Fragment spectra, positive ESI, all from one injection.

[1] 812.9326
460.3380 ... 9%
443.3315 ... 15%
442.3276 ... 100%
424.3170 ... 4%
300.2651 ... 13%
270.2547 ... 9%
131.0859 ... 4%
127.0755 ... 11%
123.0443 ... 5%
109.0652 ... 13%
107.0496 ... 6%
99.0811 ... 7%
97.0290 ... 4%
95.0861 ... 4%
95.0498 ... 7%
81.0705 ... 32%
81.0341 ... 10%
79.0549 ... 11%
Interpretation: Low-mass fragments fit 127.0755 C7H11O2+, 123.0443 C7H7O2+, 109.0652 C7H9O+, 107.0496 C7H7O+, 95.0498 C6H7O+, 81.0705 C6H9+. tR 6.0 min.

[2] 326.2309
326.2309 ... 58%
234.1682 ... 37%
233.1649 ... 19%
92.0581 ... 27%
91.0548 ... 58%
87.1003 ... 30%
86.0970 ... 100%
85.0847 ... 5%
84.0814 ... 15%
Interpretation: Likely Denatonium, CC[N+](CC)(CC(=O)Nc1c(C)cccc1C)Cc1ccccc1 (C21H29N2O, [M]+). What was isolated is the M+1 isotope of that ion. tR 6.7 min.

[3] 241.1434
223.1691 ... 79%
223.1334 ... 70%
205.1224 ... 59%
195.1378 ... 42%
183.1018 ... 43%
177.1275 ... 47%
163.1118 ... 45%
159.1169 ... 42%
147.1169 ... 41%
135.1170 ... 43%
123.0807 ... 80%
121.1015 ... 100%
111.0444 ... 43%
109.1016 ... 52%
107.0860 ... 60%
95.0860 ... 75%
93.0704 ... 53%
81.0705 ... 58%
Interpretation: Likely formula C13H20O4 ([M+H]+, ion C13H21O4+). tR 6.9 min.
Annotated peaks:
- 81.0705 C6H9+
- 93.0704 C7H9+
- 95.0860 C7H11+
- 107.0860 C8H11+
- 109.1016 C8H13+
- 111.0444 C6H7O2+
- 135.1170 C10H15+
- 147.1169 C11H15+
- 159.1169 C12H15+
- 163.1118 C11H15O+
- 177.1275 C12H17O+
- 183.1018 C10H15O3+
- 195.1378 C12H19O2+
- 205.1224 C13H17O2+
- 223.1334 C13H19O3+

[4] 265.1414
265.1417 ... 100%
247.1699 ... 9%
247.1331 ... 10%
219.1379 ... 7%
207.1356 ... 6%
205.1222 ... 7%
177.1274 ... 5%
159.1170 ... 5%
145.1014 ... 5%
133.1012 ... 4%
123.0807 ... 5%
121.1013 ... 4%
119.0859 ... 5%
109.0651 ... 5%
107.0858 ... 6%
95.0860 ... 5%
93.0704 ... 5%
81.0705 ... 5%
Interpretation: Best ion formula, uncertain: C13H22NaO4+. This ion alone may not settle the call. tR 7.2 min.
Annotated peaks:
- 81.0705 C6H9+
- 93.0704 C7H9+
- 95.0860 C7H11+
- 107.0858 C8H11+
- 109.0651 C7H9O+
- 119.0859 C9H11+
- 145.1014 C11H13+
- 159.1170 C12H15+
- 177.1274 C12H17O+
- 205.1222 C13H17O2+
- 207.1356 C11H20NaO2+
- 265.1417 C13H22NaO4+ precursor

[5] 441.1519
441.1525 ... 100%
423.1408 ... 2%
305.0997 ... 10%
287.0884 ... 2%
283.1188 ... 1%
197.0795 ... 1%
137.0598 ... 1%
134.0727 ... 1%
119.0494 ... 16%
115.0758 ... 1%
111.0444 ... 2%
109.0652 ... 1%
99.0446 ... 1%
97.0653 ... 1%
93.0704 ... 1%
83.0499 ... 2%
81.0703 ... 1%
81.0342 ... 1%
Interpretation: Likely formula C22H26O8 ([M+Na]+, ion C22H26NaO8+). tR 7.3 min.
Annotated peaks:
- 81.0342 C5H5O+
- 81.0703 C6H9+
- 83.0499 C5H7O+
- 93.0704 C7H9+
- 97.0653 C6H9O+
- 99.0446 C5H7O2+
- 109.0652 C7H9O+
- 111.0444 C6H7O2+
- 115.0758 C6H11O2+
- 119.0494 C8H7O+
- 137.0598 C8H9O2+
- 197.0795 C8H14NaO4+
- 283.1188 C14H19O6+
- 305.0997 C14H18NaO6+
- 441.1525 C22H26NaO8+ precursor

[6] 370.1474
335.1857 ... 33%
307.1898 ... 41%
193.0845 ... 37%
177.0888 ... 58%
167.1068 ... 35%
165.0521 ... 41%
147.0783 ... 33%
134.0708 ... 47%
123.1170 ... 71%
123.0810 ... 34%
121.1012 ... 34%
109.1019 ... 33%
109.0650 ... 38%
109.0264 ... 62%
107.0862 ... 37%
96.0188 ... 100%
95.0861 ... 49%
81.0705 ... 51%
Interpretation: Low-mass fragments fit 123.1170 C9H15+, 109.1019 C8H13+, 109.0650 C7H9O+, 95.0861 C7H11+, 81.0705 C6H9+. Ranked ion formulas (unconfirmed): C15H25NNaO8+ 0.16. tR 7.8 min.

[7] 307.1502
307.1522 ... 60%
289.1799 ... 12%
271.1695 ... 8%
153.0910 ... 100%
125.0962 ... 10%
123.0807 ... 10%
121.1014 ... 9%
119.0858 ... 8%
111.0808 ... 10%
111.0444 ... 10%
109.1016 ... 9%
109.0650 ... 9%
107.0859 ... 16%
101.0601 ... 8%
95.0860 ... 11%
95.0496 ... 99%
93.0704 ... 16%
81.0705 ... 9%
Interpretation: Low-mass fragments fit 125.0962 C8H13O+, 119.0858 C9H11+, 111.0808 C7H11O+, 111.0444 C6H7O2+, 109.1016 C8H13+, 109.0650 C7H9O+, 107.0859 C8H11+, 101.0601 C5H9O2+, 95.0860 C7H11+, 95.0496 C6H7O+, 93.0704 C7H9+, 81.0705 C6H9+. Ranked ion formulas (unconfirmed): C12H23N2O7+ 0.42. tR 7.8 min.

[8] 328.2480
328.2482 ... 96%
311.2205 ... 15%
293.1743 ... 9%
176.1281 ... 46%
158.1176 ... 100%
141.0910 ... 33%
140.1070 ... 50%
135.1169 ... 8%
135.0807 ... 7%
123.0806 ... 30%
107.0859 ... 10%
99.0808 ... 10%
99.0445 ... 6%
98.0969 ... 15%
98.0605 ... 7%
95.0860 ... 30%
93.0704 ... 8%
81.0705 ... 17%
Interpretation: Tentatively CC(C)CC1NC(=O)CCCCCCCC(C)OC(=O)CC1O or a related isomer (C18H33NO4, [M+H]+). tR 8.0 min.
Annotated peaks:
- 81.0705 C6H9+
- 93.0704 C7H9+
- 95.0860 C7H11+
- 98.0605 C5H8NO+
- 98.0969 C6H12N+
- 99.0445 C5H7O2+
- 99.0808 C6H11O+
- 107.0859 C8H11+
- 135.1169 C10H15+
- 140.1070 C8H14NO+
- 141.0910 C8H13O2+
- 158.1176 C8H16NO2+
- 176.1281 C8H18NO3+
- 328.2482 C18H34NO4+ precursor

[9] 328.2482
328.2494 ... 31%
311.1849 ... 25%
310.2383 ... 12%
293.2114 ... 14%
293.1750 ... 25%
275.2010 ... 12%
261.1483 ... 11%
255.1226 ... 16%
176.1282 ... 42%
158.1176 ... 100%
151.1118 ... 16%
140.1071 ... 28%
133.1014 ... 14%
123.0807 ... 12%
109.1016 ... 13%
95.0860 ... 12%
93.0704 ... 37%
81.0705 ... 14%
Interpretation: Likely CC(C)CC1NC(=O)CCCCCCCC(C)OC(=O)CC1O or a close isomer (C18H33NO4, [M+H]+). tR 8.9 min.
Annotated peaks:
- 81.0705 C6H9+
- 93.0704 C7H9+
- 95.0860 C7H11+
- 109.1016 C8H13+
- 140.1071 C8H14NO+
- 151.1118 C10H15O+
- 158.1176 C8H16NO2+
- 176.1282 C8H18NO3+
- 275.2010 C18H27O2+
- 293.2114 C18H29O3+
- 310.2383 C18H32NO3+
- 328.2494 C18H34NO4+ precursor

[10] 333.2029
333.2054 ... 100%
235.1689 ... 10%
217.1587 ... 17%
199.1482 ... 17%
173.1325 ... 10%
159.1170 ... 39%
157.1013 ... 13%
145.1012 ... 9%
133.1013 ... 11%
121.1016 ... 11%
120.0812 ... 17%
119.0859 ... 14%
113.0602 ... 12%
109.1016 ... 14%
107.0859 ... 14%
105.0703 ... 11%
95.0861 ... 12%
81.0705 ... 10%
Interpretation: Low-mass fragments fit 120.0812 C8H10N+, 119.0859 C9H11+, 113.0602 C6H9O2+, 109.1016 C8H13+, 107.0859 C8H11+, 105.0703 C8H9+, 95.0861 C7H11+. Often a marker: 120.0812 (phenylalanine immonium); isomers are possible. tR 9.1 min.

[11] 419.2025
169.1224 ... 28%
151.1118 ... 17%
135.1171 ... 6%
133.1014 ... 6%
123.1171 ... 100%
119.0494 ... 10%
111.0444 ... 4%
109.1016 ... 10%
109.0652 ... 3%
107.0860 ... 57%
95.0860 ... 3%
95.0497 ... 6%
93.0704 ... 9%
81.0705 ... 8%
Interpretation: Best ion formula, uncertain: C21H32NaO7+. This ion alone may not settle the call. tR 9.6 min.
Annotated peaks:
- 81.0705 C6H9+
- 93.0704 C7H9+
- 95.0497 C6H7O+
- 107.0860 C8H11+
- 109.1016 C8H13+
- 119.0494 C8H7O+
- 123.1171 C9H15+
- 135.1171 C10H15+
- 151.1118 C10H15O+
- 169.1224 C10H17O2+

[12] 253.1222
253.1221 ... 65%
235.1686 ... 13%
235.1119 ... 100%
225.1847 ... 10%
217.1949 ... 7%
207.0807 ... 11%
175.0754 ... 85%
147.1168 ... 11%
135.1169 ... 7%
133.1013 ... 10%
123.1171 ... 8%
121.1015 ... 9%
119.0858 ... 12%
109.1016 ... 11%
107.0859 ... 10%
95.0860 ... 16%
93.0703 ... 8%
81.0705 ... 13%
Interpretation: Best ion formula, uncertain: C17H17O2+. The call may need more than this one scan. tR 9.8 min.
Annotated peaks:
- 81.0705 C6H9+
- 93.0703 C7H9+
- 95.0860 C7H11+
- 107.0859 C8H11+
- 119.0858 C9H11+
- 175.0754 C11H11O2+
- 207.0807 C15H11O+
- 235.1119 C17H15O+
- 253.1221 C17H17O2+ precursor

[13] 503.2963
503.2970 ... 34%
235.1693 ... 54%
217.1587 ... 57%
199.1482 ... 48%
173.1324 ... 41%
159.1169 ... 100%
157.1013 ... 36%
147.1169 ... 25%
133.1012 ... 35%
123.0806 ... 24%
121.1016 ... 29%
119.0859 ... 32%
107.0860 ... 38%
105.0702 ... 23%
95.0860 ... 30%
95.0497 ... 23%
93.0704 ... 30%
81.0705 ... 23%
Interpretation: Low-mass fragments fit 173.1324 C13H17+, 159.1169 C12H15+, 157.1013 C12H13+, 147.1169 C11H15+, 119.0859 C9H11+, 107.0860 C8H11+, 105.0702 C8H9+, 95.0860 C7H11+, 95.0497 C6H7O+, 93.0704 C7H9+, 81.0705 C6H9+. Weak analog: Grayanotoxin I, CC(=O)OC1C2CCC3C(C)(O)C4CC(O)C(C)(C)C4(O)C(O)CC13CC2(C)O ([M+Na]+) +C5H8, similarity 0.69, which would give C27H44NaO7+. tR 9.9 min.

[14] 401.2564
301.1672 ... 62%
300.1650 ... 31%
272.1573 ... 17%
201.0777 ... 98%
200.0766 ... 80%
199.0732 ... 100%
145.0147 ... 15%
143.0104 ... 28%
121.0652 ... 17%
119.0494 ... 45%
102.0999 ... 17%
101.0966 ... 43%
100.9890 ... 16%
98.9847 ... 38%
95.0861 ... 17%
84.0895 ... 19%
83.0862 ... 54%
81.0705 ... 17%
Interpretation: Low-mass fragments fit 121.0652 C8H9O+, 101.0966 C6H13O+, 95.0861 C7H11+, 83.0862 C6H11+, 81.0705 C6H9+. tR 10.4 min.

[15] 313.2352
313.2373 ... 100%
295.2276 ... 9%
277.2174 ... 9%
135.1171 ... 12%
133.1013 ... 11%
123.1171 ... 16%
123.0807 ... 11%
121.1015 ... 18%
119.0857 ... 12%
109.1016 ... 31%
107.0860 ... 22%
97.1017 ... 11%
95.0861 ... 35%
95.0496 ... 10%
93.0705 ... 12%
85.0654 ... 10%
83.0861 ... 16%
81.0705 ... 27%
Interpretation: Likely formula C16H34O4 ([M+Na]+, ion C16H34NaO4+). This ion alone may not settle the call. tR 10.4 min.
Annotated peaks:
- 81.0705 C6H9+
- 83.0861 C6H11+
- 85.0654 C5H9O+
- 93.0705 C7H9+
- 95.0496 C6H7O+
- 95.0861 C7H11+
- 97.1017 C7H13+
- 107.0860 C8H11+
- 109.1016 C8H13+
- 119.0857 C9H11+
- 123.1171 C9H15+
- 135.1171 C10H15+
- 313.2373 C16H34NaO4+ precursor

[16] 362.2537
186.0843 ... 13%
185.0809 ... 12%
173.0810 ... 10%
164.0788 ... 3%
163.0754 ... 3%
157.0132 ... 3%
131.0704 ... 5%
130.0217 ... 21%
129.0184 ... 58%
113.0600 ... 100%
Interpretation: Low-mass fragments fit 173.0810 C8H13O4+, 131.0704 C6H11O3+, 129.0184 C5H5O4+, 113.0600 C6H9O2+. tR 10.5 min.

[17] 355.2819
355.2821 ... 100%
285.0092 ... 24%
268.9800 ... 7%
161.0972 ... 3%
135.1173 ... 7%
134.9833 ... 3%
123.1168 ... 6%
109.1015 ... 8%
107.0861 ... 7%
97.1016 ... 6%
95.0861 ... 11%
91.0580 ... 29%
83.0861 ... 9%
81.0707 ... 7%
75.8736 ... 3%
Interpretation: The ion is C19H40NaO4+. This ion alone may not settle the call. tR 11.1 min.

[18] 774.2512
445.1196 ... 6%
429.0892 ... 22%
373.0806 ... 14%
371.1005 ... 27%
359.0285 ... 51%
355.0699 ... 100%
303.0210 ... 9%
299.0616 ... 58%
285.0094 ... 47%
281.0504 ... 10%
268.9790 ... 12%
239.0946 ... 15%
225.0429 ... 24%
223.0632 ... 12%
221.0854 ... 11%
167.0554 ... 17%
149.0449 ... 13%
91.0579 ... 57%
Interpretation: Reads as siloxane background ion. tR 12.5 min.

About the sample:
Study organism: Lingulodinium
Acquired on: Q Exactive
Study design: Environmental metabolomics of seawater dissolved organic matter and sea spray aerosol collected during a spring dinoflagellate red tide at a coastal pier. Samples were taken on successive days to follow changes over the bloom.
This injection: material: sea spray aerosol (PPL extracted); setting: coastal pier, red tide bloom; method: positive mode
Dataset: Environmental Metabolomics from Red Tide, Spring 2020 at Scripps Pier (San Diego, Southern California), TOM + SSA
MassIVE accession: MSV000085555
